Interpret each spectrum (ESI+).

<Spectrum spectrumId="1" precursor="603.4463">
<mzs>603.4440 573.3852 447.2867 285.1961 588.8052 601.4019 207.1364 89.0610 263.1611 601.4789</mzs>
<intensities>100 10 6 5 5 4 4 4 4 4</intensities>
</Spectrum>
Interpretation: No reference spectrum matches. No confident formula. Fragments with one fitting formula: 89.0610 C4H9O2+. Retention time: 455 s.

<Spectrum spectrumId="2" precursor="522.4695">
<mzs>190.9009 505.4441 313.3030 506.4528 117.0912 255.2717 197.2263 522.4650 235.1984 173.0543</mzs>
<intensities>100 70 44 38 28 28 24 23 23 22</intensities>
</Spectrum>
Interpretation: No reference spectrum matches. No confident formula. Mass differences fit NH3 to 505.4441. Fragments with one fitting formula: 173.0543 C6H9N2O4+. Retention time: 526 s.

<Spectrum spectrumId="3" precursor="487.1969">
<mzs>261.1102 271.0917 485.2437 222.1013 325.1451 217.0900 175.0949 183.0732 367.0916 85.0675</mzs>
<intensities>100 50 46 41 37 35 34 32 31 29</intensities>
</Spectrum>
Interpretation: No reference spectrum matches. No confident formula. Mass differences fit C6H10O5 to 325.1451. Retention time: 244 s.

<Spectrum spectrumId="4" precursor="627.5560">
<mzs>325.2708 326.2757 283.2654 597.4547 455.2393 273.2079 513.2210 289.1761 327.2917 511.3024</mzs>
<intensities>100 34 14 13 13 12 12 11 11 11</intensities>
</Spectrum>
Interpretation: Ion formula probably C38H75O6+. (p = 0.58). Retention time: 448 s.
Annotated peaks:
- 273.2079 = C15H29O4+
- 283.2654 = C18H35O2+
- 325.2708 = C20H37O3+
- 327.2917 = C20H39O3+

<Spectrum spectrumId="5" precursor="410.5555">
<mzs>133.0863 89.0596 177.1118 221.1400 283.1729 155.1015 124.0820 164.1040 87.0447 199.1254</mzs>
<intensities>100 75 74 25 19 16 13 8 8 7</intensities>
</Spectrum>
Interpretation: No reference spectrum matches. No confident formula. Fragments with one fitting formula: 89.0596 C4H9O2+, 87.0447 C4H7O2+. Retention time: 217 s.

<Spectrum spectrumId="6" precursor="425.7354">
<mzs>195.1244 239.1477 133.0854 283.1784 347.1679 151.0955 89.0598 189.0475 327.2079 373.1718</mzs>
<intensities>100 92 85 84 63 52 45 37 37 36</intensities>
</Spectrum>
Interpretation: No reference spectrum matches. No confident formula. Fragments with one fitting formula: 89.0598 C4H9O2+. Retention time: 184 s.

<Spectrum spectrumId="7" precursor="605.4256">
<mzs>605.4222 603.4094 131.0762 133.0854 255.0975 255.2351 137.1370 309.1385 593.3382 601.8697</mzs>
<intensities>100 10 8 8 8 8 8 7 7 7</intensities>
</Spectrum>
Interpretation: Ion formula probably C30H62NaO10+. This ion alone may not settle the call. Retention time: 393 s.

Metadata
Species: Homo sapiens
Instrument: maXis
This injection: clinical group: healthy; method: C18 reverse phase, ESI positive, maXis; material: facial skin swab; extract: ethanol-water 1:1
Study: Shiseido skin samples
